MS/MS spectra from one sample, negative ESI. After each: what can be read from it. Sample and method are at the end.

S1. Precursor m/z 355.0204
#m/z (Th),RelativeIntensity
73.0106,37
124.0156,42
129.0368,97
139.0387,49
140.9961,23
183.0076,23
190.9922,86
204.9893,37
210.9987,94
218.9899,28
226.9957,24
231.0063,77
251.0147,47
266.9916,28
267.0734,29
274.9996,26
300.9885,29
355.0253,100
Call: No confident formula. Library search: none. The spectrum may be mixed. Retention time: 346 s. CE 40.

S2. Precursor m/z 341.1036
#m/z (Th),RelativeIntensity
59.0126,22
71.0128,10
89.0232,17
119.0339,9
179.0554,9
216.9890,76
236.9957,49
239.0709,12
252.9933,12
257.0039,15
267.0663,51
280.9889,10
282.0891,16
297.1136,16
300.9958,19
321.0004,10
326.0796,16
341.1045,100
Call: No confident formula. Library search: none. The spectrum may be mixed. Retention time: 346 s. CE 40.

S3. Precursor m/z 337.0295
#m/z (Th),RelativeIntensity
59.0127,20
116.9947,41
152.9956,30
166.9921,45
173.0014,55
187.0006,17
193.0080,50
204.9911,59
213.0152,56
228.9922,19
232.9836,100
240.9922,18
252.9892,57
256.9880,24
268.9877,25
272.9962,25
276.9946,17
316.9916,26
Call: No confident formula. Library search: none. The spectrum may be mixed. Retention time: 346 s. CE 40.

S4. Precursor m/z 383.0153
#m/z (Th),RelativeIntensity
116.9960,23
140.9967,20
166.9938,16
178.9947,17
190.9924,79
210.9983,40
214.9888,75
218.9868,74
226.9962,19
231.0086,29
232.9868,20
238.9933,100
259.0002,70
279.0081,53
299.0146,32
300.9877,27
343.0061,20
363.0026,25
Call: Formula candidates: C12H16ClN2O6S2- 0.13. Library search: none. The spectrum may be mixed. Retention time: 347 s. CE 40.

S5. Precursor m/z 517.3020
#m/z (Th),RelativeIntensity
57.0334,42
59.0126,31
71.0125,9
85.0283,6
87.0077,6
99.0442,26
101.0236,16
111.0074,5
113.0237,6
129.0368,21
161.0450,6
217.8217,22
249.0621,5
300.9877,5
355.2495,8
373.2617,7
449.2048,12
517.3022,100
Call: No confident formula. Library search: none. Retention time: 347 s. CE 40.

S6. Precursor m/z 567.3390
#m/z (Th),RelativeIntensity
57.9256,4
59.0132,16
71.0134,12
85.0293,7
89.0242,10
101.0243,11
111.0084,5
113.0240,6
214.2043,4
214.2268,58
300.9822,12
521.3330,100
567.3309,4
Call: Best ion formula, uncertain: C27H51O12-. Retention time: 347 s. CE 40.

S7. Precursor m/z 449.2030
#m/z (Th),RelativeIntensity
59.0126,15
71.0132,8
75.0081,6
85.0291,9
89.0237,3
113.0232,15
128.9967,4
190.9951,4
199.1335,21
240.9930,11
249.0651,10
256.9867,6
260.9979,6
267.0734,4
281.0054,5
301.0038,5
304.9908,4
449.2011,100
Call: The ion is C20H33O11-. The spectrum may be mixed. Retention time: 347 s. CE 40.

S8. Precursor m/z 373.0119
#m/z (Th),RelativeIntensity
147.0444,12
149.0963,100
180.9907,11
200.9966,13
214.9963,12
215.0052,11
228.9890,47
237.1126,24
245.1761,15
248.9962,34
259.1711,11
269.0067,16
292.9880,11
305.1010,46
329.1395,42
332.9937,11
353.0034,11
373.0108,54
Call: No confident formula. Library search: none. The spectrum may be mixed. Retention time: 347 s. CE 40.

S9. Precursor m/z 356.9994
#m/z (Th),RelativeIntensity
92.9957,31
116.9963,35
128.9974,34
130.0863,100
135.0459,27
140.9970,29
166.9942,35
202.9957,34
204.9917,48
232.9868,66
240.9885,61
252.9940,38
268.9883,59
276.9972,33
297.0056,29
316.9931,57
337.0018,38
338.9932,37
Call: No confident formula. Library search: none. The spectrum may be mixed. Retention time: 348 s. CE 40.

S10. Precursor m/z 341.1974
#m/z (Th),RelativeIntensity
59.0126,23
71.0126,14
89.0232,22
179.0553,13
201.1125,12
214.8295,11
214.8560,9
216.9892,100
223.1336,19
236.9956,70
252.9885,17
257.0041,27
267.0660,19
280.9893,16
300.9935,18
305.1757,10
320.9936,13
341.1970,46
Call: No confident formula. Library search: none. The spectrum may be mixed. Retention time: 349 s. CE 40.

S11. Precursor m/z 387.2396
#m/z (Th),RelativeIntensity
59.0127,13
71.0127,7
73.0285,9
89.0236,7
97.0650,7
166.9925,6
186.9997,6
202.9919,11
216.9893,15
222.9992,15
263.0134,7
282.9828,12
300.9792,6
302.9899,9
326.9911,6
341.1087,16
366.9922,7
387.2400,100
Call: No confident formula. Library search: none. The spectrum may be mixed. Retention time: 349 s. CE 40.

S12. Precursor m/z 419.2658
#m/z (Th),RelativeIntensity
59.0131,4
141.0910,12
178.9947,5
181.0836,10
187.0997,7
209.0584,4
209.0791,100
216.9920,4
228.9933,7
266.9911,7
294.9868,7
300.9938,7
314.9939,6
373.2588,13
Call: Best ion formula, uncertain: C21H39O8-. This ion alone may not settle the call. Much of the strong signal is not assigned to this ion. The spectrum may be mixed. Retention time: 349 s. CE 40.

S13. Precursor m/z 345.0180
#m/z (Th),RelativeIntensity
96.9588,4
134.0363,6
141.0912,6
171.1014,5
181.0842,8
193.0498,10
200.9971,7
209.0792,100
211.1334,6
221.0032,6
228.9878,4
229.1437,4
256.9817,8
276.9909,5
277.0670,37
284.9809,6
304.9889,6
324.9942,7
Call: No confident formula. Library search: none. The spectrum may be mixed. Retention time: 349 s. CE 40.

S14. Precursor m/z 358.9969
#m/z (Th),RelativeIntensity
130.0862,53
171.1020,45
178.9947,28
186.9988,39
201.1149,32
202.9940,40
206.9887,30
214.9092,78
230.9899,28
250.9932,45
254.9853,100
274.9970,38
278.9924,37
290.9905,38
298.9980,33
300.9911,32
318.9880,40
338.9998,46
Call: No confident formula. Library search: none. The spectrum may be mixed. Retention time: 349 s. CE 40.

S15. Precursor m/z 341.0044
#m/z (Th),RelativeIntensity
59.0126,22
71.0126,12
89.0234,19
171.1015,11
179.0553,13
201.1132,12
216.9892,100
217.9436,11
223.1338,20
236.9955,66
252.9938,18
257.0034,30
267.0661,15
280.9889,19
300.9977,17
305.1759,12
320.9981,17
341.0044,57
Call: No confident formula. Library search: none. The spectrum may be mixed. Retention time: 350 s. CE 40.

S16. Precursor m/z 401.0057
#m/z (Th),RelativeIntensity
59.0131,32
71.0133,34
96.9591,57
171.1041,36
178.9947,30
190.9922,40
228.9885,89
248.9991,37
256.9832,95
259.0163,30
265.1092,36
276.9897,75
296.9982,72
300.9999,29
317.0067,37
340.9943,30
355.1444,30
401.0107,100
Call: No confident formula. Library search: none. The spectrum may be mixed. Retention time: 350 s. CE 40.

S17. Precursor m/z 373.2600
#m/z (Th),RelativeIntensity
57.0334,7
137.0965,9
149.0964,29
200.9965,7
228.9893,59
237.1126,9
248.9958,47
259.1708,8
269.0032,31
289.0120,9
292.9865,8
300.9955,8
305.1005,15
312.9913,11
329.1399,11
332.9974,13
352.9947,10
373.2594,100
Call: Best ion formula, uncertain: C20H37O6-. This scan alone may not settle the call. Much of the strong signal is not assigned to this ion. The spectrum may be mixed. Retention time: 350 s. CE 40.

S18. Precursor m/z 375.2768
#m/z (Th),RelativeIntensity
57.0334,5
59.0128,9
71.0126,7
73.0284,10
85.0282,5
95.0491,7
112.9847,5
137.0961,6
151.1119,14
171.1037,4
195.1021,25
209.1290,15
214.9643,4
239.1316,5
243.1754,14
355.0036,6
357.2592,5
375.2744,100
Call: C20H39O6-; most likely C20H40O6 as [M-H]-. No structure assigned. The spectrum may be mixed. Retention time: 351 s. CE 40.

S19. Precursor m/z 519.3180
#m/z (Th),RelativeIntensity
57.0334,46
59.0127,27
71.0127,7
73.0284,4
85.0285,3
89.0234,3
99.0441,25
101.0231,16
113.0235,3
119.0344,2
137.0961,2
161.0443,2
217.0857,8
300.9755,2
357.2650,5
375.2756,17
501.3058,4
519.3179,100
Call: Formula candidates: C27H43N4O6- 0.17. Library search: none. Retention time: 351 s. CE 40.

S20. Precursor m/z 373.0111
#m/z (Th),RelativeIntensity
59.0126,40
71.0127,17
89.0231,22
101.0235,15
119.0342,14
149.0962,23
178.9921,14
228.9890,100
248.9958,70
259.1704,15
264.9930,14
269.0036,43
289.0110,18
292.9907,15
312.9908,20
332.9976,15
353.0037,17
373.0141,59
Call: No confident formula. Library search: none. The spectrum may be mixed. Retention time: 351 s. CE 40.

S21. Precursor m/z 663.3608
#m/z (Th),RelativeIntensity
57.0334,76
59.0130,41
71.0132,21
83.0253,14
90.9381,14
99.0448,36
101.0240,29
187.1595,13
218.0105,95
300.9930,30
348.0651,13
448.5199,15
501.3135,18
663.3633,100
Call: Formula candidates: C33H51N4O10- 0.09. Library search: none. Retention time: 351 s. CE 40.

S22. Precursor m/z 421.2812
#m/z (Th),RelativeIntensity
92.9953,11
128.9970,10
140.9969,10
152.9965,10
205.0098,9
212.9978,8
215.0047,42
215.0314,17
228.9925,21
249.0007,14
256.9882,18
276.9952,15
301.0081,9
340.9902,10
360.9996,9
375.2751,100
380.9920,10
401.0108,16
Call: Best ion formula, uncertain: C21H41O8-. This ion alone may not settle the call. Much of the strong signal is not assigned to this ion. Retention time: 352 s. CE 40.

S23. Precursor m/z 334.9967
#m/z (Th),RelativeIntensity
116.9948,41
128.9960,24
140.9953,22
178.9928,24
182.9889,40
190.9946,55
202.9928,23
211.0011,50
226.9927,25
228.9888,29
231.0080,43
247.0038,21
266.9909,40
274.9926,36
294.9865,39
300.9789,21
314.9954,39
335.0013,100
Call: No confident formula. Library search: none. The spectrum may be mixed. Retention time: 352 s. CE 40.

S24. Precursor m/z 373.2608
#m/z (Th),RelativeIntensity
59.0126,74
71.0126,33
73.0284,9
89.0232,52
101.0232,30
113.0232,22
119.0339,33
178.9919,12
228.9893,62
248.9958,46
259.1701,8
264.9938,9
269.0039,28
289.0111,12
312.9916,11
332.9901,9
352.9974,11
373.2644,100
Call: No confident formula. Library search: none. The spectrum may be mixed. Retention time: 352 s. CE 40.

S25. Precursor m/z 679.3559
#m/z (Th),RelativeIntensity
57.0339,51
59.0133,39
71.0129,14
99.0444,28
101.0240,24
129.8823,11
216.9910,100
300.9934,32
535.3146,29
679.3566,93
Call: No confident formula. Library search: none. Retention time: 353 s. CE 40.

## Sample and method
Organism or sample type: Triticum aestivum
Instrument: Thermo Q Exactive HF-X Orbitrap
Preparation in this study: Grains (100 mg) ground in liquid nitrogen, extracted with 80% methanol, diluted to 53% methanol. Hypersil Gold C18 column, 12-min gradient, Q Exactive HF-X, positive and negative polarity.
Material: grain
Method: negative polarity, C18
Strain: Zhoumai 22
Extract: 80% methanol
Run details: chromatography: Reversed phase; Thermo Hypersil GOLD C18 (100 x 2.1mm, 1.9um)
Data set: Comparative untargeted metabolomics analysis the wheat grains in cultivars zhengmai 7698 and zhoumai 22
